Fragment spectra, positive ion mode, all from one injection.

Scan(SpectrumId=1, PrecMz=376.1488, msms={376.149: (100.0, "C18H22N3O6+ (precursor)"), 362.150: 1.6, 312.121: 2.3, 286.113: 1.2, 224.089: (1.0, "C6H14N3O6+"), 170.060: (4.4, "C11H8NO+"), 131.070: 1.5, 130.066: (24.3, "C9H8N+")})
-> C18H22N3O6+; most likely C18H21N3O6 as [M+H]+. No structure assigned. A better scan would help confirm this. RT = 236 s.
Candidates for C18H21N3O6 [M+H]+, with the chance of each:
- CC(NC(=O)CCC(NC(=O)Cc1c[nH]c2ccccc12)C(=O)O)C(=O)O (in silico): 8%
- CCOC(=O)C(NC(=O)C(Cc1c[nH]c2ccccc12)=NO)C(=O)OCC: 3%
- not listed: 89%

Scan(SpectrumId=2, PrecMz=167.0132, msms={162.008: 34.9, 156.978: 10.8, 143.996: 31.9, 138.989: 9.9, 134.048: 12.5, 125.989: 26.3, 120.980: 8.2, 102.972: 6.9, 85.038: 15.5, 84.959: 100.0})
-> Reads as inorganic or metal-containing ion. RT = 243 s

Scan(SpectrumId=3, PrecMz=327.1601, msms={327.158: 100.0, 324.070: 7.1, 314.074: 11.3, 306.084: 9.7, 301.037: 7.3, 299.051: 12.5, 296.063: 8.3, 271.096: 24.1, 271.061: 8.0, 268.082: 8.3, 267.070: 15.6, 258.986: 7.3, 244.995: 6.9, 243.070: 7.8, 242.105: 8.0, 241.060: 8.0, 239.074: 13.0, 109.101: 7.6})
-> Tentative composition C20H23O4+. A better scan would help confirm this. RT = 245 s

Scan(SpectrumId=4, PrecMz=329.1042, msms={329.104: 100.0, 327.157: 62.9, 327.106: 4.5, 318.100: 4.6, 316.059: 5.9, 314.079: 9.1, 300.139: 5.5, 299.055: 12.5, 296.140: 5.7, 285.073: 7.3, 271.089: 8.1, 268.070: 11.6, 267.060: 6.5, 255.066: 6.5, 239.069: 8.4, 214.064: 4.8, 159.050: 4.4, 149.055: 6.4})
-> The ion is C18H17O6+. A better scan would help confirm this. RT = 248 s

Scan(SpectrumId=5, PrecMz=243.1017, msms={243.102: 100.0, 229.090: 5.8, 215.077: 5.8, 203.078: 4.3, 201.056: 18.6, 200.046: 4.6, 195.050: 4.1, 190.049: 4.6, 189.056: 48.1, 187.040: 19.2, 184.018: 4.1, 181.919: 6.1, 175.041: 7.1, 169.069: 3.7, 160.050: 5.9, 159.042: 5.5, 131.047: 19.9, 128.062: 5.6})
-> The ion is C15H15O3+. RT = 250 s

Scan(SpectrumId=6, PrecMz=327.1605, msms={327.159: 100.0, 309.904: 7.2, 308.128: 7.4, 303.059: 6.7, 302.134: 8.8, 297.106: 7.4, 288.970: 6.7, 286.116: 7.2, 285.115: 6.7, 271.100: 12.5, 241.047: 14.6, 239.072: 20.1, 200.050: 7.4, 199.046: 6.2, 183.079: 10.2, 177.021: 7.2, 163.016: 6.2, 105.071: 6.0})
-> The ion is C20H23O4+. A better scan would help confirm this. RT = 251 s

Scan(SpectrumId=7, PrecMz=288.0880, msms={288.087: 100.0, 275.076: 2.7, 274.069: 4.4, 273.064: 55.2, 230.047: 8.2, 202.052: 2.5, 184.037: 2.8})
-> C15H14NO5+; most likely C15H13NO5 as [M+H]+. No structure assigned. A better scan would help confirm this. RT = 251 s

Scan(SpectrumId=8, PrecMz=471.2210, msms={471.222: (100.0, "C21H36NaO10+ (precursor)"), 450.885: 1.4, 417.145: 1.3, 365.079: 2.0, 323.027: 1.3, 267.121: 8.3, 260.110: 1.5, 247.081: (1.4, "C10H15O7+"), 246.145: 2.1, 245.138: (5.1, "C12H21O5+"), 228.102: 1.5, 227.090: 12.6, 205.208: 1.8, 191.069: 1.3, 177.009: 1.7, 169.084: (1.8, "C7H14NaO3+"), 128.038: 2.2, 111.043: (1.4, "C6H7O2+")})
-> C21H36NaO10+; most likely C21H36O10 as [M+Na]+. No structure assigned. A better scan would help confirm this. RT = 252 s

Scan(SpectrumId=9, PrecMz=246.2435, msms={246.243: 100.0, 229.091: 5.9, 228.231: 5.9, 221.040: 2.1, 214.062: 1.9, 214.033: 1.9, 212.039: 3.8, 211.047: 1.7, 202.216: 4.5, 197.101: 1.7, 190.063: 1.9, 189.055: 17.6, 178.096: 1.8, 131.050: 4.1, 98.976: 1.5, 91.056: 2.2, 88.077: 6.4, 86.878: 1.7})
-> Tentative composition C14H32NO2+. RT = 253 s

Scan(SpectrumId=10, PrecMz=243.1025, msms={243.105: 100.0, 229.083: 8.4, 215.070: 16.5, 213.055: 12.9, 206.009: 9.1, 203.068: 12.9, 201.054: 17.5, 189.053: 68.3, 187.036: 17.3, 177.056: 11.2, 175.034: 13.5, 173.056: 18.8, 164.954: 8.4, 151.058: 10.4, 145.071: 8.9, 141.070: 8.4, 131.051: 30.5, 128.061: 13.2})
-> Mass differences fit C2H4 to 215.070. Small ions: 141.070 C11H9+. No confident formula. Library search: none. RT = 253 s

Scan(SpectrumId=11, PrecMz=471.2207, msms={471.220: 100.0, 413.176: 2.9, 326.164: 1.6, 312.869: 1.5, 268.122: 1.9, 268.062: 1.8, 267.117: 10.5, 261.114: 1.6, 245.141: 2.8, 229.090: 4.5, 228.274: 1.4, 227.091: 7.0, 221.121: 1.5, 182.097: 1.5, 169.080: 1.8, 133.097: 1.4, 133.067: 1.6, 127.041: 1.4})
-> Tentative composition C21H36NaO10+. A better scan would help confirm this. RT = 255 s

Scan(SpectrumId=12, PrecMz=471.2199, msms={471.220: (100.0, "C21H36NaO10+ (precursor)"), 427.118: 1.3, 316.104: 1.7, 309.908: 1.1, 268.124: 1.6, 267.119: (7.1, "C12H20NaO5+"), 250.108: 1.5, 245.137: 4.6, 236.082: 1.3, 229.078: 2.0, 228.086: 2.2, 227.087: (11.3, "C9H16NaO5+"), 177.060: 1.8, 175.041: 2.2, 163.151: 1.0, 145.031: 1.1, 95.081: 1.1, 81.069: (1.1, "C6H9+")})
-> C21H36NaO10+; most likely C21H36O10 as [M+Na]+. No structure assigned. A better scan would help confirm this. RT = 256 s

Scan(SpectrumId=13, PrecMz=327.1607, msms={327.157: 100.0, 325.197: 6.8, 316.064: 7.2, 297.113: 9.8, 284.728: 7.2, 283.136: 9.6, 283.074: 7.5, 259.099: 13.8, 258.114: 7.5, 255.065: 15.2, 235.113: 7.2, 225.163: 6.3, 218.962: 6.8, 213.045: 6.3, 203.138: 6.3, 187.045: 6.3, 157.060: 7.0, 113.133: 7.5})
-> Tentative composition C20H23O4+. A better scan would help confirm this. RT = 256 s

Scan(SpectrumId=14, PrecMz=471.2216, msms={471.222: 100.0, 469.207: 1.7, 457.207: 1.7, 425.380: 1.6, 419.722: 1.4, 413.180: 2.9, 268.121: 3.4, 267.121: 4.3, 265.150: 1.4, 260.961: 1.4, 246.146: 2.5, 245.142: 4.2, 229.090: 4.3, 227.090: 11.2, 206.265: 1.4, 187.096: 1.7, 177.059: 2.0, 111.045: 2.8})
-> The ion is C21H36NaO10+. A better scan would help confirm this. RT = 257 s

Scan(SpectrumId=15, PrecMz=332.1135, msms={332.113: (100.0, "C17H18NO6+ (precursor)"), 317.090: 52.7, 316.060: 17.4, 314.875: 5.9, 302.065: (9.1, "C15H12NO6+ (loss of C2H6)"), 291.052: 5.5, 288.924: 4.9, 273.069: 5.5, 271.121: 11.8, 266.981: 7.3, 260.055: (12.2, "C13H10NO5+ (loss of C4H8O)"), 257.055: 5.7, 214.058: 5.3, 203.059: 4.7, 151.093: 5.7, 149.061: 14.4, 149.010: 6.5, 126.089: 4.5})
-> Tentative composition C17H18NO6+. RT = 259 s

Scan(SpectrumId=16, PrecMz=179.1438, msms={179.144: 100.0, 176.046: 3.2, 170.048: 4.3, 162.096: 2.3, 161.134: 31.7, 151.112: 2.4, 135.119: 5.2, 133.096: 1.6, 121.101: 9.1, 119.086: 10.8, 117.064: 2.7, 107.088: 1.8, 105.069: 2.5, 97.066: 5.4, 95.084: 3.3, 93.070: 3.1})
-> The ion is C12H19O+. A better scan would help confirm this. RT = 260 s

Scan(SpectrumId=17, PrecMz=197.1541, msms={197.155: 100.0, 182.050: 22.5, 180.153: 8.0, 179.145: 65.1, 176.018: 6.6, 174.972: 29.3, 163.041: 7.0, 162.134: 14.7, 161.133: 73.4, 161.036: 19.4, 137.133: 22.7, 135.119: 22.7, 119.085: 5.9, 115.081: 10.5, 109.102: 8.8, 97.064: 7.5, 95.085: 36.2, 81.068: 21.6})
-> The ion is C12H21O2+. A better scan would help confirm this. RT = 262 s

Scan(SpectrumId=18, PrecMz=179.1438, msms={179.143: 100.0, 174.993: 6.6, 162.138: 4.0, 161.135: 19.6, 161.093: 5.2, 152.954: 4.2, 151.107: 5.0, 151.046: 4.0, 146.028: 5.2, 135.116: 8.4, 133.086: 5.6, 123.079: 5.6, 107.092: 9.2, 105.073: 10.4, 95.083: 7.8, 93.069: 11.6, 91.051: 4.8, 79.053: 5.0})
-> Tentative composition C12H19O+. RT = 262 s

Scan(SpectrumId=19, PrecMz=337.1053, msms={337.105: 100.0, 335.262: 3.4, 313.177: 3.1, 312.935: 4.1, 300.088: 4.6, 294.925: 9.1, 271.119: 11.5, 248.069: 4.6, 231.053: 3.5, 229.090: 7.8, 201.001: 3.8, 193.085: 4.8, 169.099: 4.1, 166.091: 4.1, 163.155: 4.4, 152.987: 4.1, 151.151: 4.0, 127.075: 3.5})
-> Tentative composition C18H18NaO5+. This ion alone may not settle the call. RT = 263 s

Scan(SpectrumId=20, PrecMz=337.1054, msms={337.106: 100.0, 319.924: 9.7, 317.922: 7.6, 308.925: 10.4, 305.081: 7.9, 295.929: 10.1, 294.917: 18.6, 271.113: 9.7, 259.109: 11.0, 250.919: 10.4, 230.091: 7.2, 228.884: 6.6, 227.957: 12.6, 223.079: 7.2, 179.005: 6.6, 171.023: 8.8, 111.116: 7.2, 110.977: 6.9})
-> Tentative composition C18H18NaO5+. This ion alone may not settle the call. RT = 266 s

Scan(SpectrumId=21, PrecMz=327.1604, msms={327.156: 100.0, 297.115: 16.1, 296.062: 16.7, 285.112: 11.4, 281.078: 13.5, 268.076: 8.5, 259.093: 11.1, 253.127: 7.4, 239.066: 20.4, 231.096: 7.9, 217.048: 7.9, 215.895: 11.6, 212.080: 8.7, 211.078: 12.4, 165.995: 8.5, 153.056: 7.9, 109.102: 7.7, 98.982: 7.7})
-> Tentative composition C20H23O4+. A better scan would help confirm this. RT = 268 s

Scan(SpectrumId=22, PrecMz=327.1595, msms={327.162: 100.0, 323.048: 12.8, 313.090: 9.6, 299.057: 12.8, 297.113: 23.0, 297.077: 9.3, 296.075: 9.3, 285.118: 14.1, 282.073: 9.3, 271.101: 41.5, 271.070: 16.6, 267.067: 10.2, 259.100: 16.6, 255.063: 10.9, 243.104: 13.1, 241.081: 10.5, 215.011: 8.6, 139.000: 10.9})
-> Tentative composition C20H23O4+. Much of the strong signal is not assigned to this ion. RT = 273 s

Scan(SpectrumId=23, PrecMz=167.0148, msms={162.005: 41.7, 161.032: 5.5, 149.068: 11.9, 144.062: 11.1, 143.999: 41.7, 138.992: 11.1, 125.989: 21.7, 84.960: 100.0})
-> Reads as manganese adduct ion (MnC6H10NO+). RT = 274 s

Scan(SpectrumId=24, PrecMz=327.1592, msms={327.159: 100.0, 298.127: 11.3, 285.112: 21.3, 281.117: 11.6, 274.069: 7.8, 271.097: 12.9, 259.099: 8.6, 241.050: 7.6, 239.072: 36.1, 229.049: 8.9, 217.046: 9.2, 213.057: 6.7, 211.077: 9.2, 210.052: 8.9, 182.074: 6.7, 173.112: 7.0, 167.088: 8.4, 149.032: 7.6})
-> C20H23O4+; most likely C20H22O4 as [M+H]+. No structure assigned. RT = 278 s

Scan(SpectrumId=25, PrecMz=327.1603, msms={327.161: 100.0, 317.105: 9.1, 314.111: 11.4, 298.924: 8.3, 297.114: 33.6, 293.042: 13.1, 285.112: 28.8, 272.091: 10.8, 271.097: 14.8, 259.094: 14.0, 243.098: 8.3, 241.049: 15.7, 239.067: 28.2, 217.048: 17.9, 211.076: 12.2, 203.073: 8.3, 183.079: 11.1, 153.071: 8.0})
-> C20H23O4+; most likely C20H22O4 as [M+H]+. No structure assigned. RT = 279 s

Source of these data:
Organism: Citrus sinensis
Mass spectrometer: maXis 4G
Preparation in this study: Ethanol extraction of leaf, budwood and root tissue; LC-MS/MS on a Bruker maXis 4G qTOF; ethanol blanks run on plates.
Material: Leaf
Setting: orchard grove
Extract: ethanol
Strain: Parson Brown scion
Disease rating: 4
Genotype: rootstock Sour Orange
Health: Sick
Dataset: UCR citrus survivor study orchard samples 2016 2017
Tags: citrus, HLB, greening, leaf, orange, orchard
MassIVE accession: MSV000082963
